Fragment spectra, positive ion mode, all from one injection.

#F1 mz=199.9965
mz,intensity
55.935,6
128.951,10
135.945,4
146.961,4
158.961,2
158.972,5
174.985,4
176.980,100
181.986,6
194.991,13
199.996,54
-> Likely inorganic or metal-containing ion. (p = 0.80). Retention time: 1.9 min.

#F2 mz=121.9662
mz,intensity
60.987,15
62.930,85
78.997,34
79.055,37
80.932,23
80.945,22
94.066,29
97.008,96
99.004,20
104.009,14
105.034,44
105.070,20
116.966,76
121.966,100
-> Likely inorganic or metal-containing ion. This scan alone may not settle the call. (p = 0.78). Retention time: 1.9 min.

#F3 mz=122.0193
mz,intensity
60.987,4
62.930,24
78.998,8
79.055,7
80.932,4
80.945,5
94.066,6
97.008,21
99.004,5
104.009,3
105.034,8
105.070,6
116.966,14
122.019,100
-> Neutral losses: H2O to 104.009. Retention time: 2.0 min.

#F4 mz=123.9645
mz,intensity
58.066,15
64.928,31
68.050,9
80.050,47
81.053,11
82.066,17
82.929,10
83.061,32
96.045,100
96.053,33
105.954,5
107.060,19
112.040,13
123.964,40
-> Likely inorganic or metal-containing ion. This scan alone may not settle the call. (p = 0.78). Retention time: 2.0 min.

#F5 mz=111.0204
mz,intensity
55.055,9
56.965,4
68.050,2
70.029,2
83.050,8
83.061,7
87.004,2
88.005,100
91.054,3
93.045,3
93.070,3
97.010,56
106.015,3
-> Unknown. Retention time: 2.0 min.

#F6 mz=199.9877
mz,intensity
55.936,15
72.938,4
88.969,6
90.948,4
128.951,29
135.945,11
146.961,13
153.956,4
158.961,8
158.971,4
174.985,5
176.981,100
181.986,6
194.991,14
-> Likely inorganic or metal-containing ion. (p = 0.80). Retention time: 2.0 min.

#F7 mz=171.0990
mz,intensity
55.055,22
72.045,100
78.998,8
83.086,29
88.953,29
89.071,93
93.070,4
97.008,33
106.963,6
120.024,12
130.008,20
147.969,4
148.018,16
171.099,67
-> Unknown. Retention time: 2.1 min.

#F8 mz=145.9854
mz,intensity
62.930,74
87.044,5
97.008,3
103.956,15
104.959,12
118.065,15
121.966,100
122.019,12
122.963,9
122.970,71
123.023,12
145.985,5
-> Likely inorganic or metal-containing ion. (p = 0.80). Retention time: 2.1 min.

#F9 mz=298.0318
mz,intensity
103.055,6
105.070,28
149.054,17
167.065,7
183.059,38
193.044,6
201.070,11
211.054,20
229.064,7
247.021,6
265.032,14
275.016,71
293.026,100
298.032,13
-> Low-mass fragments fit 103.055 C8H7+. Retention time: 2.1 min.

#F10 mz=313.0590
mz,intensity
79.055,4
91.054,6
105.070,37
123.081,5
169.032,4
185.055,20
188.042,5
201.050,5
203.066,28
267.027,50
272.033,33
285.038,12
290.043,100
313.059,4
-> Low-mass fragments fit 123.081 C8H11O+, 105.070 C8H9+, 91.054 C7H7+. Retention time: 2.1 min.

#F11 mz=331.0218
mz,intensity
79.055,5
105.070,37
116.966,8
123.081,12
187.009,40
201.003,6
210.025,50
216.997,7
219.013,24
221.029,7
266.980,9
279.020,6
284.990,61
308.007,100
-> Low-mass fragments fit 105.070 C8H9+, 79.055 C6H7+. Retention time: 2.1 min.

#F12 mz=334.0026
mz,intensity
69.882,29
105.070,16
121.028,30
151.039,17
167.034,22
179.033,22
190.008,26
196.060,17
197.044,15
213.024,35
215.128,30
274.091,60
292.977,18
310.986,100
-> Low-mass fragments fit 105.070 C8H9+. Retention time: 2.1 min.

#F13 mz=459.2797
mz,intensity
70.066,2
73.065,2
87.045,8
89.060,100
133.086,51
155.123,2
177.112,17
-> [M+H]+ of C20H42O11; probably decaethylene glycol, OCCOCCOCCOCCOCCOCCOCCOCCOCCOCCO or a near isomer. Likely class: Organooxygen compounds. (p = 0.88). Retention time: 2.2 min.
Possible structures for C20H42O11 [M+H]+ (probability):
- decaethylene glycol, OCCOCCOCCOCCOCCOCCOCCOCCOCCOCCO: 46%
- not listed: 54%
Peaks:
- m/z 87.045 C4H7O2+
- m/z 89.060 C4H9O2+
- m/z 133.086 C6H13O3+
- m/z 177.112 C8H17O4+

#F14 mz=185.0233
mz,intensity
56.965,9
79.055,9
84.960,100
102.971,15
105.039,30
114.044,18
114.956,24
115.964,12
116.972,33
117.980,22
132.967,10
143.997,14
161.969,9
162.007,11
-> Likely inorganic or metal-containing ion. (p = 0.80). Retention time: 2.2 min.

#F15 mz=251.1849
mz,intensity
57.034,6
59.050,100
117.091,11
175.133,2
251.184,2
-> Tentatively Tetrapropylene glycol, CC(O)COC(C)COC(C)COC(C)CO (C12H26O5, [M+H]+). (p = 0.53). Retention time: 2.3 min.
Possible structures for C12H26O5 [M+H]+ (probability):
- Tetrapropylene glycol, CC(O)COC(C)COC(C)COC(C)CO: 53%
- CC(O)COCC(C)OC(C)COCC(C)O: 7%
- 1-[2-[2-(2-hydroxypropoxy)propoxy]propoxy]propan-2-ol, CC(O)COCC(C)OCC(C)OCC(C)O: 6%
- 3-[3-[3-(3-hydroxypropoxy)propoxy]propoxy]propan-1-ol, OCCCOCCCOCCCOCCCO: 4%
- not listed: 30%
Peaks:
- m/z 57.034 C3H5O+
- m/z 59.050 C3H7O+
- m/z 117.091 C6H13O2+
- m/z 251.184 C12H27O5+ (precursor)

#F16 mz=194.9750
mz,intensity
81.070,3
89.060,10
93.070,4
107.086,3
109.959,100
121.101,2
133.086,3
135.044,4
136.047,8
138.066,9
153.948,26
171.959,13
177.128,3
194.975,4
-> Likely inorganic or metal-containing ion. This scan alone may not settle the call. (p = 0.78). Retention time: 2.3 min.

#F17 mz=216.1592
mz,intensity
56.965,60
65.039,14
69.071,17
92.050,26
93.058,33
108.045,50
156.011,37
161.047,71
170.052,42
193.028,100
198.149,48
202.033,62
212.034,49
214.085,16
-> Ion C11H22NO3+, likely [M+H]+ of C11H21NO3; structure open. Much of the strong signal is not assigned to this ion. Retention time: 2.4 min.

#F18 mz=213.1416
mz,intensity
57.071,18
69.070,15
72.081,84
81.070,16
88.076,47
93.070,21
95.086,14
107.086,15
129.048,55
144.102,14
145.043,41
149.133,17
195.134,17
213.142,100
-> Low-mass fragments fit 149.133 C11H17+, 107.086 C8H11+, 95.086 C7H11+, 93.070 C7H9+, 81.070 C6H9+, 72.081 C4H10N+, 69.070 C5H9+, 57.071 C4H9+. Retention time: 2.4 min.

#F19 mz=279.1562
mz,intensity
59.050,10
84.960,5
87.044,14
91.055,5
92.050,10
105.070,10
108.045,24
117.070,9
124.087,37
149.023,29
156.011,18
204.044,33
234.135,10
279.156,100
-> Best ion formula, uncertain: C14H24NaO4+. This spectrum alone may not be enough to confirm it. Retention time: 2.4 min.

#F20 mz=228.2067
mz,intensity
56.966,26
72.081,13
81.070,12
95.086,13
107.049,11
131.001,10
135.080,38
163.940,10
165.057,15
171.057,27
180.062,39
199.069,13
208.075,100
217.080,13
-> Best ion formula, uncertain: C12H26N3O+. This spectrum alone may not be enough to confirm it. Much of the strong signal is not assigned to this ion. Retention time: 2.4 min.

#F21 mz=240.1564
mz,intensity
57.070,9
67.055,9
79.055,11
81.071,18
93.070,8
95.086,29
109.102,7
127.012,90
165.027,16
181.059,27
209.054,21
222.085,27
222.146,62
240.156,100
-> Neutral losses: H2O to 222.146. Low-mass fragments fit 57.070 C4H9+. Retention time: 2.4 min.

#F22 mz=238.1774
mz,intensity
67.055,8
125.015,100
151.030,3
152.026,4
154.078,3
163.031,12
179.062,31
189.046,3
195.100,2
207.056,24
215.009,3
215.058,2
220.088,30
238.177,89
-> The ion is C12H25NNaO2+. Another ion of the same compound would help confirm this. Much of the strong signal is not assigned to this ion. Retention time: 2.5 min.

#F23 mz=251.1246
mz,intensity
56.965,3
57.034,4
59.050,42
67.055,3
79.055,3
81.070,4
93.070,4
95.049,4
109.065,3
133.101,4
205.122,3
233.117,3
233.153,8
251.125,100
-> Low-mass fragments fit 109.065 C7H9O+, 95.049 C6H7O+, 93.070 C7H9+, 81.070 C6H9+, 79.055 C6H7+, 67.055 C5H7+, 59.050 C3H7O+, 57.034 C3H5O+. Formula candidates: C9H19N2O6+ (score 0.09, explains 67%); C10H23N2OS2+ (score 0.09, explains 76%). Retention time: 2.5 min.

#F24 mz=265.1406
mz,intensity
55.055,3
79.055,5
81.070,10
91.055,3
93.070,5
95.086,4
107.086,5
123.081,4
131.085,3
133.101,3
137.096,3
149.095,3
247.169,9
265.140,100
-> Low-mass fragments fit 123.081 C8H11O+, 107.086 C8H11+, 95.086 C7H11+, 93.070 C7H9+, 81.070 C6H9+, 79.055 C6H7+, 55.055 C4H7+. Retention time: 2.5 min.

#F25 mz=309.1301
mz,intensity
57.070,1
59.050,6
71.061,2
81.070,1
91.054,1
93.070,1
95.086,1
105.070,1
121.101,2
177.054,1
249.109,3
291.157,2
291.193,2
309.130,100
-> Best ion formula, uncertain: C14H22NaO6+. (p = 0.60). Retention time: 2.5 min.
Peaks:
- m/z 57.070 C4H9+
- m/z 59.050 C3H7O+
- m/z 81.070 C6H9+
- m/z 91.054 C7H7+
- m/z 93.070 C7H9+
- m/z 95.086 C7H11+
- m/z 105.070 C8H9+
- m/z 121.101 C9H13+
- m/z 309.130 C14H22NaO6+ (precursor)

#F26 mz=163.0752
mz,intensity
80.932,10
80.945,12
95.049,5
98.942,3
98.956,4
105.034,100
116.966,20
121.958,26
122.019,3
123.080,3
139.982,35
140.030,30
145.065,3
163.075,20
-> The ion is C10H11O2+. Retention time: 2.5 min.

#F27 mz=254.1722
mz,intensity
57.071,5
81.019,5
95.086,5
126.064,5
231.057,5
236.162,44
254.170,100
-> Neutral losses: H2O to 236.162. Low-mass fragments fit 57.071 C4H9+. Formula candidates: C12H25NNaO3+ (score 0.31, explains 75%). Retention time: 2.5 min.

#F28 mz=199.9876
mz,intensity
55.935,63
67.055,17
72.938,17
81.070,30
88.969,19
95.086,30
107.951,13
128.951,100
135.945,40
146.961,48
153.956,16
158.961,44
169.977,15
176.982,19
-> Likely inorganic or metal-containing ion. (p = 0.80). Retention time: 2.5 min.

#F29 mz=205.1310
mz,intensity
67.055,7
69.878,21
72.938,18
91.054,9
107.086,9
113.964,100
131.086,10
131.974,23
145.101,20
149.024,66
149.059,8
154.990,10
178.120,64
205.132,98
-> Best ion formula, uncertain: C10H18N2NaO+. This scan alone may not settle the call. Much of the strong signal is not assigned to this ion. Retention time: 2.6 min.

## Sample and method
Instrument: q-exactive plus
Sample metadata: run type: blank
Project: chronic-stage Chagas disease - inner vs outer left ventricle (mouse)
